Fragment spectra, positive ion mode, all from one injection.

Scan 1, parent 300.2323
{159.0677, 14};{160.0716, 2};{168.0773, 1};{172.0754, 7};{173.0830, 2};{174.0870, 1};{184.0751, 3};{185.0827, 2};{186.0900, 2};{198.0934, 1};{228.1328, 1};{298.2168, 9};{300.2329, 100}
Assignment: [M+H]+ of C20H29NO; probably 2-Undecyl-4(1H)-quinolinone, CCCCCCCCCCCc1cc(=O)c2ccccc2[nH]1 or a near isomer. Class: Quinolines and derivatives. (p = 0.73). RT 8.1 min.
Assigned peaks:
300.2329 precursor
186.0900 C12H12NO+ loss of C8H18
172.0754 C11H10NO+ loss of C9H20
Possible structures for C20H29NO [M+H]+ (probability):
2-Undecyl-4(1H)-quinolinone, CCCCCCCCCCCc1cc(=O)c2ccccc2[nH]1: 0.73
something else: 0.27

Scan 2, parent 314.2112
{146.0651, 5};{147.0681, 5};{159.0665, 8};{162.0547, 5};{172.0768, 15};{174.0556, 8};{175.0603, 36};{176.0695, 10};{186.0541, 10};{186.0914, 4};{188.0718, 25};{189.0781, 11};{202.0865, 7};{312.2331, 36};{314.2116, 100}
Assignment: C20H28NO2+; most likely C20H27NO2 as [M+H]+. No structure assigned. (p = 0.90). RT 8.1 min.
Assigned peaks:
314.2116 precursor
202.0865 C12H12NO2+ loss of C8H16
188.0718 C11H10NO2+ loss of C9H18
186.0914 C12H12NO+ loss of C8H16O
186.0541 C11H8NO2+ loss of C9H20
176.0695 C10H10NO2+ loss of C10H18
174.0556 C10H8NO2+ loss of C10H20
172.0768 C11H10NO+ loss of C9H18O
162.0547 C9H8NO2+ loss of C11H20
Possible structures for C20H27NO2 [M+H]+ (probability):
1-hydroxy-2-[(Z)-undec-4-enyl]quinolin-4-one, CCCCCCC=CCCCc1cc(=O)c2ccccc2n1O: 0.27
1-methoxy-3-methyl-2-[(E)-non-2-enyl]quinolin-4-one, CCCCCCC=CCc1c(C)c(=O)c2ccccc2n1OC: 0.04
something else: 0.69

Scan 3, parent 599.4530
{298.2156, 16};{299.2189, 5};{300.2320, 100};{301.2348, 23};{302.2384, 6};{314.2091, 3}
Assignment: Tentative composition C40H59N2O2+. (p = 0.78). RT 8.1 min.
Assigned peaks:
300.2320 C20H30NO+
298.2156 C20H28NO+

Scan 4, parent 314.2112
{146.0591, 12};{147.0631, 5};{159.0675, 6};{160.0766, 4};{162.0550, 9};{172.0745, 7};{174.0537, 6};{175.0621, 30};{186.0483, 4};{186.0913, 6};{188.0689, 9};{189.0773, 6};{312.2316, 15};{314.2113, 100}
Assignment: C20H28NO2+; most likely C20H27NO2 as [M+H]+. No structure assigned. (p = 0.88). RT 8.2 min.
Assigned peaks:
314.2113 precursor
188.0689 C11H10NO2+ loss of C9H18
186.0913 C12H12NO+ loss of C8H16O
174.0537 C10H8NO2+ loss of C10H20
172.0745 C11H10NO+ loss of C9H18O
162.0550 C9H8NO2+ loss of C11H20
160.0766 C10H10NO+ loss of C10H18O
146.0591 C9H8NO+ loss of C11H20O
Possible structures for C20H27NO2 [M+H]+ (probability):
1-hydroxy-2-[(Z)-undec-4-enyl]quinolin-4-one, CCCCCCC=CCCCc1cc(=O)c2ccccc2n1O: 0.27
1-methoxy-3-methyl-2-[(E)-non-2-enyl]quinolin-4-one, CCCCCCC=CCc1c(C)c(=O)c2ccccc2n1OC: 0.04
something else: 0.69

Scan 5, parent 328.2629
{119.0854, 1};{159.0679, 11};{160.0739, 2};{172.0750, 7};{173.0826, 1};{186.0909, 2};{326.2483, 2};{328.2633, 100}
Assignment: [M+H]+ of C22H33NO; a weak lead is 2-Tridecyl-1H-quinolin-4-one, CCCCCCCCCCCCCc1cc(=O)c2ccccc2[nH]1 or something close to it. Class: Quinolines and derivatives. (p = 0.64). RT 9.1 min.
Assigned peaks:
328.2633 precursor
186.0909 C12H12NO+ loss of C10H22
172.0750 C11H10NO+ loss of C11H24
119.0854 C9H11+
Possible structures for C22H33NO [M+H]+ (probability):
2-Tridecyl-1H-quinolin-4-one, CCCCCCCCCCCCCc1cc(=O)c2ccccc2[nH]1: 0.64
something else: 0.36

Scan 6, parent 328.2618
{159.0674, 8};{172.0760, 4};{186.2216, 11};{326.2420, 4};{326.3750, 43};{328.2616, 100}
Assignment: The ion is C22H34NO+. RT 9.2 min.

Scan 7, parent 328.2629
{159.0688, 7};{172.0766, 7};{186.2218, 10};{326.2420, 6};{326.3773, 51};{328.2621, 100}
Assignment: The ion is C22H34NO+. RT 9.2 min.

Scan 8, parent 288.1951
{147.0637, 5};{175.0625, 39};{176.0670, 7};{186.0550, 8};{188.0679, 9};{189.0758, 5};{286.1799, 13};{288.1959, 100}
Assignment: The ion is C18H26NO2+. RT 9.3 min.

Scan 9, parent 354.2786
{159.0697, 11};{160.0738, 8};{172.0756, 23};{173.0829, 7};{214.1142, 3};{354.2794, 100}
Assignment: C24H36NO+; most likely C24H35NO as [M+H]+. No structure assigned. A better scan would help confirm this. (p = 0.92). RT 9.3 min.
Assigned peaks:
354.2794 precursor
172.0756 C11H10NO+ loss of C13H26
Possible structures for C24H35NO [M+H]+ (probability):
CCCCCCCCC=CCCCCCc1cc(=O)c2ccccc2[nH]1 (in silico): 0.10
something else: 0.90

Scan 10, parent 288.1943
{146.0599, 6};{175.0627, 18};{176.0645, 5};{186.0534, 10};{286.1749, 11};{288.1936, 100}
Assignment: The ion is C18H26NO2+. A better scan would help confirm this. RT 9.9 min.

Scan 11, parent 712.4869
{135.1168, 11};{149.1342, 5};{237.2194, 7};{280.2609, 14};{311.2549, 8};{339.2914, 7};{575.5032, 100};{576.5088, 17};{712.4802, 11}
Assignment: Candidate ion formulas, none certain: C39H71NO8P+ (100% of fragment height). RT 16.3 min.

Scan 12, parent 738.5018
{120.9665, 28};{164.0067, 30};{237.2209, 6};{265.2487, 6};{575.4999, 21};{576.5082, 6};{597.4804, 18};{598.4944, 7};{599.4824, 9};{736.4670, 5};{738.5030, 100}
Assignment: C39H74NNaO8P+; most likely C39H74NO8P as [M+Na]+. No structure assigned. Class: Glycerophospholipids. (p = 0.86). RT 16.3 min.
Assigned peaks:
738.5030 precursor
265.2487 C16H34NaO+
164.0067 C2H8NNaO4P+

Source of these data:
The study covers: Pseudomonas, Stenotrophomonas, Achromobacter
Acquired on: maXis
Run details: material: bacterial culture; health: cystic fibrosis lung isolate
Study: MicrobialIsolates CFlungs
